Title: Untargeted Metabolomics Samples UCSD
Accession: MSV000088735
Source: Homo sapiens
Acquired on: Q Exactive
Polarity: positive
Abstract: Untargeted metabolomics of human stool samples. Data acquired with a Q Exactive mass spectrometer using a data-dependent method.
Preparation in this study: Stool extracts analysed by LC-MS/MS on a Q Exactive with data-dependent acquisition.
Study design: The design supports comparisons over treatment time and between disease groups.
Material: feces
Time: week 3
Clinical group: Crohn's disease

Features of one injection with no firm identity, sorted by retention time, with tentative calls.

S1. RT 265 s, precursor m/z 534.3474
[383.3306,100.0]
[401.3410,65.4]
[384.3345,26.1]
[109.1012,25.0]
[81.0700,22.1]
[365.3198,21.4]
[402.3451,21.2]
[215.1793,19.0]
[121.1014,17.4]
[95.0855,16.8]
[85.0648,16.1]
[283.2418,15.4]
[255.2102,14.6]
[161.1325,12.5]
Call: Ion C27H52NO7S+, likely [M+NH4]+ of C27H48O7S; structure open. Class: Steroids and steroid derivatives. (p = 0.85).
Peak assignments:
m/z 81.0700 C6H9+
m/z 85.0648 C5H9O+
m/z 95.0855 C7H11+
m/z 109.1012 C8H13+
m/z 121.1014 C9H13+
m/z 161.1325 C12H17+
m/z 215.1793 C16H23+
m/z 255.2102 C19H27+
m/z 283.2418 C21H31+

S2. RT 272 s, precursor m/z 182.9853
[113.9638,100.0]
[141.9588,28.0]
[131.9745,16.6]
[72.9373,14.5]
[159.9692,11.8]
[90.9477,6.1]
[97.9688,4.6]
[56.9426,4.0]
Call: Likely inorganic or metal-containing ion. (p = 0.80)

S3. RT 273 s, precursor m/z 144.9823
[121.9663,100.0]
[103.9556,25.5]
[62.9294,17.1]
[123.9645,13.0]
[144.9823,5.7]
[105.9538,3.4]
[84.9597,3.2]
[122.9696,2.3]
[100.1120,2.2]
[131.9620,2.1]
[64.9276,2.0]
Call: Likely inorganic or metal-containing ion. (p = 0.80)

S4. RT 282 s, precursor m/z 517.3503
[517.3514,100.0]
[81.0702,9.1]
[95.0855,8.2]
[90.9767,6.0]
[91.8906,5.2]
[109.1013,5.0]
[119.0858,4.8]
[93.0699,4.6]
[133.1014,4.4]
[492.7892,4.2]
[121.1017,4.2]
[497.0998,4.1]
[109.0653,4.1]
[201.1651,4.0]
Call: Ion C29H50NaO6+, likely [M+Na]+ of C29H50O6; structure open. Another ion of the same compound would help confirm this. (p = 0.73).
Peak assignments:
m/z 81.0702 C6H9+
m/z 93.0699 C7H9+
m/z 95.0855 C7H11+
m/z 109.0653 C7H9O+
m/z 109.1013 C8H13+
m/z 119.0858 C9H11+
m/z 121.1017 C9H13+
m/z 133.1014 C10H13+
m/z 517.3514 C29H50NaO6+ precursor

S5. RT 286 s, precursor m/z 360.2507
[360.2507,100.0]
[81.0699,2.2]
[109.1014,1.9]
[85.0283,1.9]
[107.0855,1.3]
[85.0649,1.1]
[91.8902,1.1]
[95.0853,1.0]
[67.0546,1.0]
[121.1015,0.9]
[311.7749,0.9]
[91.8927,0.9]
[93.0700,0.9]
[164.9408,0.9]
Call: A weak lead: NAE 18:3;O, C20H35NO3, [M+Na]+. Another ion of the same compound would help confirm this. (p = 0.65).
Peak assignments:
m/z 67.0546 C5H7+
m/z 81.0699 C6H9+
m/z 85.0283 C4H5O2+
m/z 85.0649 C5H9O+
m/z 93.0700 C7H9+
m/z 95.0853 C7H11+
m/z 107.0855 C8H11+
m/z 109.1014 C8H13+
m/z 121.1015 C9H13+
m/z 360.2507 C20H35NNaO3+ precursor

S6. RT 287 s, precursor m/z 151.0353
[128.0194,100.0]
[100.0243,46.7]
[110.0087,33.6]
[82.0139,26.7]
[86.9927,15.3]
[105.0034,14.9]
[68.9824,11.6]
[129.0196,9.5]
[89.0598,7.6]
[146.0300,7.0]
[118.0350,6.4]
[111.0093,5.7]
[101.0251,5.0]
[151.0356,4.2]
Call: Probably not a sample metabolite as such: magnesium adduct ion, MgC5H7N2O2+. (p = 0.79)

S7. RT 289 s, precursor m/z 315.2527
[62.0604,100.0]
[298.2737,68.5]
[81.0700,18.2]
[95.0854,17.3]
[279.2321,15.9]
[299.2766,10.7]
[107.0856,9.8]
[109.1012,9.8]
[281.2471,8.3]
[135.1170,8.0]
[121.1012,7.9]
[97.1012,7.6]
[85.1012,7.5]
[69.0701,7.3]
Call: Ion C18H35O4+, likely [M+H]+ of C18H34O4; structure open. Some main peaks are unassigned, so the spectrum may be mixed.

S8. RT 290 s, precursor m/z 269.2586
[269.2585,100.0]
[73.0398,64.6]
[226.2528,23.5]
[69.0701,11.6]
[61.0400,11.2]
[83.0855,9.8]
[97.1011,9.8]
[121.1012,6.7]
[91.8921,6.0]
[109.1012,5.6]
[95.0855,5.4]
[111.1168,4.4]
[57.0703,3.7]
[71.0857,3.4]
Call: Ion C16H33N2O+, likely [M+H]+ of C16H32N2O; structure open. (p = 0.79).
Peak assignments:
m/z 57.0703 C4H9+
m/z 69.0701 C5H9+
m/z 71.0857 C5H11+
m/z 73.0398 C2H5N2O+
m/z 83.0855 C6H11+
m/z 95.0855 C7H11+
m/z 97.1011 C7H13+
m/z 109.1012 C8H13+
m/z 111.1168 C8H15+
m/z 121.1012 C9H13+
m/z 226.2528 C15H32N+
m/z 269.2585 C16H33N2O+ precursor

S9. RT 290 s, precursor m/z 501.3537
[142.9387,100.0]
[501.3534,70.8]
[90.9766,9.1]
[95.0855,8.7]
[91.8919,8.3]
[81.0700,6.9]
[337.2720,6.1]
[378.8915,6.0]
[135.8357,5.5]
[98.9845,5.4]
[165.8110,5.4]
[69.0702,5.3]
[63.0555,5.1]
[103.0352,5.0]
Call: By mass alone: 95.0855 C7H11+, 81.0700 C6H9+, 69.0702 C5H9+.

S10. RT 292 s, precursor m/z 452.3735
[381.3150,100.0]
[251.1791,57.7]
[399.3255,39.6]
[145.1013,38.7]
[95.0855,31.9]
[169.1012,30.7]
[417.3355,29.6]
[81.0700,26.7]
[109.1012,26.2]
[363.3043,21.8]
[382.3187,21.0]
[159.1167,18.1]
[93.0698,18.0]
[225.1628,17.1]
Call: Ion C27H50NO4+, likely [M+NH4]+ of C27H46O4; structure open. Class: Steroids and steroid derivatives. (p = 0.89).
Peak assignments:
m/z 81.0700 C6H9+
m/z 93.0698 C7H9+
m/z 95.0855 C7H11+
m/z 109.1012 C8H13+
m/z 145.1013 C11H13+
m/z 159.1167 C12H15+
m/z 169.1012 C13H13+
m/z 363.3043 C27H39+
m/z 381.3150 C27H41O+
m/z 399.3255 C27H43O2+
m/z 417.3355 C27H45O3+
Structure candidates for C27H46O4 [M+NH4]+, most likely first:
8% CC(CO)CCCC(C)C1CCC2C3C(O)C=C4CC(O)CCC4(C)C3CC(O)C12C
5% 5-Cholestene-3beta,7alpha,12alpha,25-tetrol, CC(CCCC(C)(C)O)C1CCC2C3C(O)C=C4CC(O)CCC4(C)C3CC(O)C12C
87% none of these

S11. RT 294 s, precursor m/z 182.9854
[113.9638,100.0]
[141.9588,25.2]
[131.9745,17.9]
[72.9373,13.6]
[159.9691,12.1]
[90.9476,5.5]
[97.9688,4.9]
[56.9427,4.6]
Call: Likely inorganic or metal-containing ion. (p = 0.80)

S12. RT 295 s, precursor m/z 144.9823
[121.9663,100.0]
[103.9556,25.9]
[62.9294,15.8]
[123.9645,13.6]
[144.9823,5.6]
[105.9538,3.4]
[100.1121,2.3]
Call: Likely inorganic or metal-containing ion. (p = 0.80)

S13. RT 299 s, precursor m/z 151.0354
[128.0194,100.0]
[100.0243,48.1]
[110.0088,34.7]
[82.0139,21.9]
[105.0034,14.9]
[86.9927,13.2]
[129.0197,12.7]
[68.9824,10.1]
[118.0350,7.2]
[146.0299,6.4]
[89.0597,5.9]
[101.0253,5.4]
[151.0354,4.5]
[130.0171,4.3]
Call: Probably not a sample metabolite as such: magnesium adduct ion, MgC5H7N2O2+. (p = 0.79)

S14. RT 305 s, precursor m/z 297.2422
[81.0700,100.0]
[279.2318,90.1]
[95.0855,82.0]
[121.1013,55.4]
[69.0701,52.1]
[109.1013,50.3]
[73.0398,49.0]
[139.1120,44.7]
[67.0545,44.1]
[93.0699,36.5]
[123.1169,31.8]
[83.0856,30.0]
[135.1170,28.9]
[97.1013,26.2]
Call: A weak lead: FA 18:1;O2, C18H34O4, [M+H-H2O]+. (p = 0.53).
Peak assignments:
m/z 67.0545 C5H7+
m/z 69.0701 C5H9+
m/z 81.0700 C6H9+
m/z 83.0856 C6H11+
m/z 93.0699 C7H9+
m/z 95.0855 C7H11+
m/z 97.1013 C7H13+
m/z 109.1013 C8H13+
m/z 121.1013 C9H13+
m/z 123.1169 C9H15+
m/z 135.1170 C10H15+
m/z 139.1120 C9H15O+
m/z 279.2318 C18H31O2+

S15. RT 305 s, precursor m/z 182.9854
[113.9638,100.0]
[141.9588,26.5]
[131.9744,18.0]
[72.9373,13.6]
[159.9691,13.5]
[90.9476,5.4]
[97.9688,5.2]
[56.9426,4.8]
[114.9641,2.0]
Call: Likely inorganic or metal-containing ion. (p = 0.80)

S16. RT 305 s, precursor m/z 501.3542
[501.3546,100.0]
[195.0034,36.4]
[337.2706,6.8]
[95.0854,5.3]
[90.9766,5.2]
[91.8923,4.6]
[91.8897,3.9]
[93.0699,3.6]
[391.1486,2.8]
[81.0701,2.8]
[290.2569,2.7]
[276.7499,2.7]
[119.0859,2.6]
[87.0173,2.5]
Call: Composition C29H50NaO5+; not identified further. Another ion of the same compound would help confirm this.

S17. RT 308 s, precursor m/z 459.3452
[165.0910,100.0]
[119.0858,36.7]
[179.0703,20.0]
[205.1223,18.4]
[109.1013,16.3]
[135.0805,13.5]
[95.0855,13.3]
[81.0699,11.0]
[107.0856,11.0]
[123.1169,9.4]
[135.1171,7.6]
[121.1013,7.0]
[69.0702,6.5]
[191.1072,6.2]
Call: Ion C29H47O4+, likely [M+H]+ of C29H46O4; structure open. A better scan would help confirm this. (p = 0.71).
Peak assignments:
m/z 69.0702 C5H9+
m/z 81.0699 C6H9+
m/z 95.0855 C7H11+
m/z 107.0856 C8H11+
m/z 109.1013 C8H13+
m/z 119.0858 C9H11+
m/z 121.1013 C9H13+
m/z 123.1169 C9H15+
m/z 135.0805 C9H11O+
m/z 135.1171 C10H15+
m/z 165.0910 C10H13O2+
m/z 179.0703 C10H11O3+
m/z 191.1072 C12H15O2+
m/z 205.1223 C13H17O2+

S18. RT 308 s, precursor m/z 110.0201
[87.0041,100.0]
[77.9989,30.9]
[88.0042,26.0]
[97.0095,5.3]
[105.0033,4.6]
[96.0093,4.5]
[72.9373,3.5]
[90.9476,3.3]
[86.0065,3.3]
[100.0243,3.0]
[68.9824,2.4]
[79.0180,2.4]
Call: Probably not a sample metabolite as such: magnesium adduct ion, MgC2H4N3O+. (p = 0.91)

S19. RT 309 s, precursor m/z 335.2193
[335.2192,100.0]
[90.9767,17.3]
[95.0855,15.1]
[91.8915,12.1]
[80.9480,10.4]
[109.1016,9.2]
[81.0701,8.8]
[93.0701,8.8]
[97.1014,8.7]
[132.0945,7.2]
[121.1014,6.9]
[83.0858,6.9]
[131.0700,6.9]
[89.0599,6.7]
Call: Ion C18H32NaO4+, likely [M+Na]+ of C18H32O4; structure open. Another ion of the same compound would help confirm this. (p = 0.91).
Peak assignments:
m/z 81.0701 C6H9+
m/z 83.0858 C6H11+
m/z 93.0701 C7H9+
m/z 95.0855 C7H11+
m/z 97.1014 C7H13+
m/z 109.1016 C8H13+
m/z 121.1014 C9H13+
m/z 131.0700 C6H11O3+
m/z 335.2192 C18H32NaO4+ precursor

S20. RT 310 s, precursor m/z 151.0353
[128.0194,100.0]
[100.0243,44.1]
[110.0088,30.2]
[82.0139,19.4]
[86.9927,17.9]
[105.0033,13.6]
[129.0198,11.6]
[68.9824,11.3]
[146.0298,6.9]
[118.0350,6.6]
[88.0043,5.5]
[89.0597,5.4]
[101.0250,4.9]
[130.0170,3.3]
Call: Probably not a sample metabolite as such: magnesium adduct ion, MgC5H7N2O2+. (p = 0.79)

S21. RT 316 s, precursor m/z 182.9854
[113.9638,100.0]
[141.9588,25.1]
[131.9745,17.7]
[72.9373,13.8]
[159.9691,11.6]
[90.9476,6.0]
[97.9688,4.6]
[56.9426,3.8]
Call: Likely inorganic or metal-containing ion. (p = 0.80)

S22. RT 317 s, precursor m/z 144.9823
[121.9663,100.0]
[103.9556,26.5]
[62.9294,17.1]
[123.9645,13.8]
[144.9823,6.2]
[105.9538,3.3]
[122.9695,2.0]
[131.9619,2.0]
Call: Likely inorganic or metal-containing ion. (p = 0.80)

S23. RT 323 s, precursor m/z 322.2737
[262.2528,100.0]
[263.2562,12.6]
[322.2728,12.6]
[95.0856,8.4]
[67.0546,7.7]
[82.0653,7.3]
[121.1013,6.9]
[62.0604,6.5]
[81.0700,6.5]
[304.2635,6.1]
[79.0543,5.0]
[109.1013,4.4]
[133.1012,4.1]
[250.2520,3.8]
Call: A weak lead: Cer 20:2;O2, C20H37NO3, [M+H-H2O]+. (p = 0.72).
Peak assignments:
m/z 62.0604 C2H8NO+
m/z 67.0546 C5H7+
m/z 79.0543 C6H7+
m/z 81.0700 C6H9+
m/z 82.0653 C5H8N+
m/z 95.0856 C7H11+
m/z 109.1013 C8H13+
m/z 121.1013 C9H13+
m/z 133.1012 C10H13+
m/z 262.2528 C18H32N+
m/z 304.2635 C20H34NO+
m/z 322.2728 C20H36NO2+ precursor

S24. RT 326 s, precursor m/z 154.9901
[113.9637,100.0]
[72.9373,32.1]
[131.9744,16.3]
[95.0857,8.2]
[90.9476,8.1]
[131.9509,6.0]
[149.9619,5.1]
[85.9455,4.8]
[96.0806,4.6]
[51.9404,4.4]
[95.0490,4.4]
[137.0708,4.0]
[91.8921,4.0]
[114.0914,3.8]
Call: Likely inorganic or metal-containing ion. (p = 0.80)

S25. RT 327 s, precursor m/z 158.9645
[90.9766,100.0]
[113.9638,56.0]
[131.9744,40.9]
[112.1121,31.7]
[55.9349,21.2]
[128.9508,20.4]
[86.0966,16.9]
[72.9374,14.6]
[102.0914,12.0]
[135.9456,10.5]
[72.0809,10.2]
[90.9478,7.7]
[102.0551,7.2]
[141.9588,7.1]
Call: Likely inorganic or metal-containing ion. (p = 0.80)

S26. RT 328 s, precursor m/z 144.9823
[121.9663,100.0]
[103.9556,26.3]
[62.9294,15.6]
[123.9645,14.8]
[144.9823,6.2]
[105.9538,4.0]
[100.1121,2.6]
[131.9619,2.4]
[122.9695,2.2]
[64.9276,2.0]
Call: Likely inorganic or metal-containing ion. (p = 0.80)

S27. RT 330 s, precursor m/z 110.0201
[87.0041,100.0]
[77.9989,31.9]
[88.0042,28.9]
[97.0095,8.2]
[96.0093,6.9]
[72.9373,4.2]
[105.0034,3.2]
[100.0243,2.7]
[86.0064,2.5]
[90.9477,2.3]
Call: Probably not a sample metabolite as such: magnesium adduct ion, MgC2H4N3O+. (p = 0.91)

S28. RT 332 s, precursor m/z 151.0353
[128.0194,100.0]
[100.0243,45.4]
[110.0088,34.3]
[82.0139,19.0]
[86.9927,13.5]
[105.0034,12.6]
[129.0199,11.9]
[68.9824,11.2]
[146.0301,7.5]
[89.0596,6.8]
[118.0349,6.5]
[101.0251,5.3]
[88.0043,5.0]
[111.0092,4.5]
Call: Probably not a sample metabolite as such: magnesium adduct ion, MgC5H7N2O2+. (p = 0.79)

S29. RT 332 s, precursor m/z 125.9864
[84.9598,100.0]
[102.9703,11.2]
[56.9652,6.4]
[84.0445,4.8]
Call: Probably not a sample metabolite as such: calcium adduct ion, CaC3H4NO2+. (p = 0.65)
